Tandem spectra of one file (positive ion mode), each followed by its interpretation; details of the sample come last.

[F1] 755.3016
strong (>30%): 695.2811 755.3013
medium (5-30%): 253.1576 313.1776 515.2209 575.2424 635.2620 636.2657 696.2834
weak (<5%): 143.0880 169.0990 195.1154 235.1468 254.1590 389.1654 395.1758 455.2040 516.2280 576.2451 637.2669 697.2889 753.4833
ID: Precursor loses C2H4O2 to 695.2811, C6H12O6 to 575.2424. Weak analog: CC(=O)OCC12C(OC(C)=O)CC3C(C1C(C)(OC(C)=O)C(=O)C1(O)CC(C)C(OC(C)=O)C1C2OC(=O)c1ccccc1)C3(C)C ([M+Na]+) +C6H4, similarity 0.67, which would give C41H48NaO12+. Observed at 5.5 min.

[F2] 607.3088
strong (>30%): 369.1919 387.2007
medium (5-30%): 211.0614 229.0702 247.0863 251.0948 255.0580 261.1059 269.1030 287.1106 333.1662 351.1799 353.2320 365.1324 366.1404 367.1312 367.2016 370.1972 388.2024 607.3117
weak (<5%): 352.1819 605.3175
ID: [M+Na]+ of C30H48O11; a weak lead is Cholic acid glucuronide, CC(CCC(=O)O)C1CCC2C3C(O)CC4CC(OC5OC(C(=O)O)C(O)C(O)C5O)CCC4(C)C3CC(O)C12C or something close to it. This ion alone may not settle the call. Confidence 0.51. Observed at 4.7 min.
Assigned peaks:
- 211.0614 = C10H11O5+
- 251.0948 = C13H15O5+
- 607.3117 = C30H48NaO11+ (precursor)

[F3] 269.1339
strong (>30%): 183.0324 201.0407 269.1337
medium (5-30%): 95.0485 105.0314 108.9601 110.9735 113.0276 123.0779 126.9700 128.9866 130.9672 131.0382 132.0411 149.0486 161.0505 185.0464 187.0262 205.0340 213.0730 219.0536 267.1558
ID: Precursor loses C4H8 to 213.0730, C6H10O4 to 123.0779. Observed at 5.4 min.

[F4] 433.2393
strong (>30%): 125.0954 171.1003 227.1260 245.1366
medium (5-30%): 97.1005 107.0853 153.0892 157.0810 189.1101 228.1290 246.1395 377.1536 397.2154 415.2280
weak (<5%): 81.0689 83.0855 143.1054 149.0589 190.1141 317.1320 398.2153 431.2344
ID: Best ion formula, uncertain: C21H37O9+. Observed at 4.9 min.
Assigned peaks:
- 81.0689 = C6H9+
- 83.0855 = C6H11+
- 97.1005 = C7H13+
- 107.0853 = C8H11+
- 125.0954 = C8H13O+
- 171.1003 = C9H15O3+
- 227.1260 = C12H19O4+
- 245.1366 = C12H21O5+

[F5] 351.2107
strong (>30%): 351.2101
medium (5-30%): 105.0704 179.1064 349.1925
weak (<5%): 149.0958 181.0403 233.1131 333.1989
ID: Precursor loses H2O to 333.1989. Candidate ion formulas, none certain: C19H31N2O2S+ (100% of fragment height). Top candidate: [M+H]+ of C19H30N2O2S. If C19H31N2O2S+: main product ions: 333.1989 C19H29N2OS+, 233.1131 C13H17N2S+, 179.1064 C11H15O2+, 149.0958 C10H13O+, 105.0704 C8H9+. Observed at 4.9 min.

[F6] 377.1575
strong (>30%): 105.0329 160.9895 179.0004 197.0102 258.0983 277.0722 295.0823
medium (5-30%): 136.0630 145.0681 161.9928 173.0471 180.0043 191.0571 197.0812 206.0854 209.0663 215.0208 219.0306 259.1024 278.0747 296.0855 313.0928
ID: Likely metal adduct ion. Confidence 0.54. Observed at 4.6 min.

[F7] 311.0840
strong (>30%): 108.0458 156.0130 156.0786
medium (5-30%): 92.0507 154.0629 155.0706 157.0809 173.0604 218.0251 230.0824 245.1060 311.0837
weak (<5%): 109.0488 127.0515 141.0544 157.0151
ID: [M+H]+ of C12H14N4O4S; a weak lead is Sulfadimethoxine, COc1cc(NS(=O)(=O)c2ccc(N)cc2)nc(OC)n1 or something close to it. A better scan would help confirm this. Confidence 0.59. Observed at 3.9 min.
Assigned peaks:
- 92.0507 = C6H6N+
- 108.0458 = C6H6NO+
- 155.0706 = C8H11O3+
- 156.0130 = C6H6NO2S+
- 245.1060 = C12H13N4O2+ (H2O2S lost)
- 311.0837 = C12H15N4O4S+ (precursor)
Candidates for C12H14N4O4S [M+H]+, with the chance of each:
- Sulfadimethoxine, COc1cc(NS(=O)(=O)c2ccc(N)cc2)nc(OC)n1 40%
- Sulfadoxine, COc1ncnc(NS(=O)(=O)c2ccc(N)cc2)c1OC 10%
- sulphamoprine, COc1cc(OC)nc(NS(=O)(=O)c2ccc(N)cc2)n1 9%
- not listed 41%

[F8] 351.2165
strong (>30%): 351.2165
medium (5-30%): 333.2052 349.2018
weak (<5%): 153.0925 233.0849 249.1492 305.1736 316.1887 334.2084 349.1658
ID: Best ion formula, uncertain: C18H32NaO5+. A better scan would help confirm this. Observed at 4.3 min.

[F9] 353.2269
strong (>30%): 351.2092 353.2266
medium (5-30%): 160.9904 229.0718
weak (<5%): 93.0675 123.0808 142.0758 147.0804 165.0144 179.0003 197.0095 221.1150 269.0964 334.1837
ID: Best ion formula, uncertain: C18H34NaO5+. A better scan would help confirm this. Observed at 4.7 min.

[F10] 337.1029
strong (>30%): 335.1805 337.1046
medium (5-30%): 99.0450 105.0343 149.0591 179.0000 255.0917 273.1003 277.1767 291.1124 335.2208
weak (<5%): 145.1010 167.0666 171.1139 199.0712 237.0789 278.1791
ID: The ion is C18H18NaO5+. This ion alone may not settle the call. Much of the strong signal is not assigned to this ion. Observed at 4.4 min.

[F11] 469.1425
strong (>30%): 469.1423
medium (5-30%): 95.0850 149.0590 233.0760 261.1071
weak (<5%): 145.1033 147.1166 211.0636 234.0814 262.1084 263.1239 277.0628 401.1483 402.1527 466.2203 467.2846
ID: Best ion formula, uncertain: C23H26NaO9+. This ion alone may not settle the call. Confidence 0.67. Observed at 5.2 min.
Assigned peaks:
- 145.1033 = C11H13+
- 261.1071 = C13H18NaO4+
- 263.1239 = C13H20NaO4+
- 469.1423 = C23H26NaO9+ (precursor)

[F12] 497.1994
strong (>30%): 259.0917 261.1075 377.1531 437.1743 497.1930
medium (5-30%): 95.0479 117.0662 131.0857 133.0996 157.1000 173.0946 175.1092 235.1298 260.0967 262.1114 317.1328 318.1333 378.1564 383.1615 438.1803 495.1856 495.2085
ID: Precursor loses C2H4O2 to 437.1743, C6H12O6 to 317.1328. Observed at 4.8 min.

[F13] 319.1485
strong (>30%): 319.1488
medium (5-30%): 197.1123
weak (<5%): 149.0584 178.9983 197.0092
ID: The ion is C16H24NaO5+. A better scan would help confirm this. Observed at 5.1 min.

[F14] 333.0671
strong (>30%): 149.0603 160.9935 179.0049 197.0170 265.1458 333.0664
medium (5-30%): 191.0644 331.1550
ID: Tentatively Sulfadimethoxine, COc1cc(NS(=O)(=O)c2ccc(N)cc2)nc(OC)n1 (C12H14N4O4S, [M+Na]+). This ion alone may not settle the call. Confidence 0.53. Observed at 3.9 min.
Assigned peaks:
- 149.0603 = C9H9O2+
- 179.0049 = C5H4N2NaO4+
- 191.0644 = C10H11N2S+
- 333.0664 = C12H14N4NaO4S+ (precursor)

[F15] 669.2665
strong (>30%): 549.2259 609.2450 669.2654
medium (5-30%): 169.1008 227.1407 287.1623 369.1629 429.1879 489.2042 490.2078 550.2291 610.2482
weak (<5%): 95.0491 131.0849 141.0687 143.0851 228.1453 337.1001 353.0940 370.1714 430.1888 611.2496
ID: Best ion formula, uncertain: C30H46NaO15+. A better scan would help confirm this. Observed at 5.3 min.

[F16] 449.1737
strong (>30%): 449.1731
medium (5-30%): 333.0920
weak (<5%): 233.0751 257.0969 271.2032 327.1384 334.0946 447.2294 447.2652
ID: Candidate ion formulas, none certain: C23H30O7P+ (86% of fragment height). Observed at 5.0 min.

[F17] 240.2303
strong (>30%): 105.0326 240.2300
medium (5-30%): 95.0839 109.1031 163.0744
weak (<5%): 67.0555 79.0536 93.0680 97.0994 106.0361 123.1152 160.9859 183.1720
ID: Best ion formula, uncertain: C15H30NO+. A better scan would help confirm this. Observed at 5.2 min.

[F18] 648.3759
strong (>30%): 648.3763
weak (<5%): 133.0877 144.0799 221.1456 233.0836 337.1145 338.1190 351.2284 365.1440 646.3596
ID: Candidate ion formulas, none certain: C32H58NO10S+ (100% of fragment height). Observed at 4.1 min.

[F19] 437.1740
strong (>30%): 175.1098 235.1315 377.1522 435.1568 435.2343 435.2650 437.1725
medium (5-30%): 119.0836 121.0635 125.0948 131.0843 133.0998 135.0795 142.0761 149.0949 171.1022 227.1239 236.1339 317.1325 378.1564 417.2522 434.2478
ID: Best ion formula, uncertain: C20H30NaO9+. A better scan would help confirm this. Much of the strong signal is not assigned to this ion. Observed at 4.8 min.

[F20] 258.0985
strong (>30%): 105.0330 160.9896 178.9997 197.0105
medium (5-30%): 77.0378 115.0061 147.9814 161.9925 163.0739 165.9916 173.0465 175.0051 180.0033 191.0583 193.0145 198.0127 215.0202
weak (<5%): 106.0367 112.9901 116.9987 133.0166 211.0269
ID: Likely metal adduct ion. Confidence 0.55. Observed at 4.6 min.

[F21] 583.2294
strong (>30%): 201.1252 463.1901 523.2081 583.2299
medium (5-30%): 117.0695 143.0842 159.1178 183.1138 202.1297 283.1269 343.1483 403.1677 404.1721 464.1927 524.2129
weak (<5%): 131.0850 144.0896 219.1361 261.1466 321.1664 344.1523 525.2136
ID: Best ion formula, uncertain: C26H40NaO13+. Observed at 5.1 min.

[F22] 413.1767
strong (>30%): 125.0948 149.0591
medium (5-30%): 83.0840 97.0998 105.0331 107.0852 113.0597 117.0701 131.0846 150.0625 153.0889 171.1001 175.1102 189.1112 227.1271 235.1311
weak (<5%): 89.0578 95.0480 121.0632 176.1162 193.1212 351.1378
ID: Best ion formula, uncertain: C20H29O9+. A better scan would help confirm this. Confidence 0.62. Observed at 4.8 min.
Assigned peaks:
- 83.0840 = C6H11+
- 95.0480 = C6H7O+
- 97.0998 = C7H13+
- 105.0331 = C7H5O+
- 107.0852 = C8H11+
- 113.0597 = C6H9O2+
- 117.0701 = C9H9+
- 125.0948 = C8H13O+
- 131.0846 = C10H11+
- 149.0591 = C9H9O2+
- 171.1001 = C9H15O3+
- 175.1102 = C12H15O+
- 189.1112 = C9H17O4+
- 227.1271 = C12H19O4+
- 235.1311 = C14H19O3+

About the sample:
Sample origin: Homo sapiens
Instrument: maXis
Preparation in this study: Swabs extracted in 90% ethanol; samples injected in 50% MeOH with 1 uM sulfadimethoxine; C18 reversed-phase UHPLC on a Bruker maXis Impact, positive mode MS/MS.
Material: rectal swab
Treatment: before probiotic supplement
Method: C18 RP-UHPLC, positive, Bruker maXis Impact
Clinical group: pregnant
Title: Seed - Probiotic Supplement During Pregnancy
